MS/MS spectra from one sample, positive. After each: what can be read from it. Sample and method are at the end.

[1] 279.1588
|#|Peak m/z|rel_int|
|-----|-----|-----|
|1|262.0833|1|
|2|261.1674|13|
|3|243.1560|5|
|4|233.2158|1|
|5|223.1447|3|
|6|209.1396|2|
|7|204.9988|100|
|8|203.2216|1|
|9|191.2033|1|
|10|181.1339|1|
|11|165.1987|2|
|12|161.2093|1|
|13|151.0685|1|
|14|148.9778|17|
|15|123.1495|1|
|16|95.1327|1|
Composition C16H23O4+; not identified further. A better scan would help confirm this. Some main peaks are unassigned, so the spectrum may be mixed. It comes off at 531 s.

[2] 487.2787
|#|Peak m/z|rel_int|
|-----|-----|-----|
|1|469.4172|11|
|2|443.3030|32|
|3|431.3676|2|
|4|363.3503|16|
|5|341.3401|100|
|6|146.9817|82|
Ion C23H45NaO7P+, likely [M+Na]+ of C23H45O7P; structure open. A better scan would help confirm this. It comes off at 551 s.
Ranked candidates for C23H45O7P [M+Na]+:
- CCCCCCCCCCCCCCCCCC(=O)OCC(O)COP1(=O)OCCO1 (in silico) 15%
- other 85%
Peak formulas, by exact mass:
- 146.9817 = C2H5NaO4P+
- 341.3401 = C22H45O2+ (CNaO5P lost)

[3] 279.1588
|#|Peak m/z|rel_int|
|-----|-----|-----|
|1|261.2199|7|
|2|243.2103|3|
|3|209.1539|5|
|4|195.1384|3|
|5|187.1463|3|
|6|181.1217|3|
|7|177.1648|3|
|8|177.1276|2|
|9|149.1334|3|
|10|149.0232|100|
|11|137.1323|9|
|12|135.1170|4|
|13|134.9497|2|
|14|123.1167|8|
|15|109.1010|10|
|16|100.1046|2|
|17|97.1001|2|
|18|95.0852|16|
Ion C16H23O4+, likely [M+H]+ of C16H22O4; structure open. It comes off at 530 s.
Ranked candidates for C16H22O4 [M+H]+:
- Dibutyl phthalate, CCCCOC(=O)c1ccccc1C(=O)OCCCC 30%
- Diisobutyl phthalate, CC(C)COC(=O)c1ccccc1C(=O)OCC(C)C 7%
- MEHP, CCCCC(CC)COC(=O)c1ccccc1C(=O)O 5%
- other 58%
Peak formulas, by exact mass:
- 95.0852 = C7H11+ (C9H12O4 lost)
- 109.1010 = C8H13+ (C8H10O4 lost)
- 123.1167 = C9H15+ (C7H8O4 lost)
- 135.1170 = C10H15+ (C6H8O4 lost)
- 137.1323 = C10H17+ (C6H6O4 lost)
- 149.0232 = C8H5O3+ (C8H18O lost)
- 209.1539 = C13H21O2+ (C3H2O2 lost)

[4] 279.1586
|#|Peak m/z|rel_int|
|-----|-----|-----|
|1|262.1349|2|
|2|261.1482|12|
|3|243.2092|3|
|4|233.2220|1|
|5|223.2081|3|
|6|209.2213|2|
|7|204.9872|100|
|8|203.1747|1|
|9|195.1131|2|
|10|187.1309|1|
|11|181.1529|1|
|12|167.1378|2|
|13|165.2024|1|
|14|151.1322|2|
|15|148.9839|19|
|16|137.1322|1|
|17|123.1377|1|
Composition C16H23O4+; not identified further. A better scan would help confirm this. Some main peaks are unassigned, so the spectrum may be mixed. It comes off at 541 s.

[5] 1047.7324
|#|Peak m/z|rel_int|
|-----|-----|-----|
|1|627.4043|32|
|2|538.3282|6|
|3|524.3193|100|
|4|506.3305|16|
Composition C52H109N2O14P2+; not identified further. A better scan would help confirm this. Some main peaks are unassigned, so the spectrum may be mixed. It comes off at 552 s.

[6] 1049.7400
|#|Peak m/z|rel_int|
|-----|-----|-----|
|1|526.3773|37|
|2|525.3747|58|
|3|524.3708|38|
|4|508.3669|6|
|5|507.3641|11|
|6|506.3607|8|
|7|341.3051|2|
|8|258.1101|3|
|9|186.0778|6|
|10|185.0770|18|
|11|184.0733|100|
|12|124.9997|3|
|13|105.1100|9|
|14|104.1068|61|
Composition C52H109N2O14P2+; not identified further. What was isolated is the M+2 isotope of that ion. It comes off at 553 s.

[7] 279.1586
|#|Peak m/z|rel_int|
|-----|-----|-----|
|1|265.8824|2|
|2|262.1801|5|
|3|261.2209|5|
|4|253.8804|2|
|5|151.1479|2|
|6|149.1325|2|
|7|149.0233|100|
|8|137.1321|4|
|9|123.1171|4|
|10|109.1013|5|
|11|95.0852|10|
Tentatively Dibutyl phthalate, CCCCOC(=O)c1ccccc1C(=O)OCCCC or a related isomer (C16H22O4, [M+H]+). Likely class: Benzene and substituted derivatives. It comes off at 558 s.
Ranked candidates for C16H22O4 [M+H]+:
- Dibutyl phthalate, CCCCOC(=O)c1ccccc1C(=O)OCCCC 51%
- Diisobutyl phthalate, CC(C)COC(=O)c1ccccc1C(=O)OCC(C)C 7%
- MEHP, CCCCC(CC)COC(=O)c1ccccc1C(=O)O 5%
- other 37%
Peak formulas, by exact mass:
- 95.0852 = C7H11+ (C9H12O4 lost)
- 109.1013 = C8H13+ (C8H10O4 lost)
- 123.1171 = C9H15+ (C7H8O4 lost)
- 137.1321 = C10H17+ (C6H6O4 lost)
- 149.0233 = C8H5O3+ (C8H18O lost)

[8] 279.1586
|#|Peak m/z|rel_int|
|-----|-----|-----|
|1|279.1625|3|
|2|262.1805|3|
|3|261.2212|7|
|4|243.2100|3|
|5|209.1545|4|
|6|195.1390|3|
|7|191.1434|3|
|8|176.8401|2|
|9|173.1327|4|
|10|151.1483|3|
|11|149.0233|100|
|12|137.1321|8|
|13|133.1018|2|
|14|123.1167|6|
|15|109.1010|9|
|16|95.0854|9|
Tentatively Dibutyl phthalate, CCCCOC(=O)c1ccccc1C(=O)OCCCC or a related isomer (C16H22O4, [M+H]+). Likely class: Benzene and substituted derivatives. It comes off at 540 s.
Ranked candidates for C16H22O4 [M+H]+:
- Dibutyl phthalate, CCCCOC(=O)c1ccccc1C(=O)OCCCC 50%
- Diisobutyl phthalate, CC(C)COC(=O)c1ccccc1C(=O)OCC(C)C 7%
- MEHP, CCCCC(CC)COC(=O)c1ccccc1C(=O)O 5%
- other 38%
Peak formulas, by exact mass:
- 95.0854 = C7H11+ (C9H12O4 lost)
- 109.1010 = C8H13+ (C8H10O4 lost)
- 123.1167 = C9H15+ (C7H8O4 lost)
- 137.1321 = C10H17+ (C6H6O4 lost)
- 149.0233 = C8H5O3+ (C8H18O lost)
- 173.1327 = C13H17+ (C3H6O4 lost)

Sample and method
Mass spectrometer: LTQ Velos ETD
Study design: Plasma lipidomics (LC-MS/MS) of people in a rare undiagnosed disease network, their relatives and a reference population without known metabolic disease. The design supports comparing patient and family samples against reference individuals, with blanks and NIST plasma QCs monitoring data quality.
Method: LC-MS/MS lipidomics positive mode
Run type: pooled QC
Data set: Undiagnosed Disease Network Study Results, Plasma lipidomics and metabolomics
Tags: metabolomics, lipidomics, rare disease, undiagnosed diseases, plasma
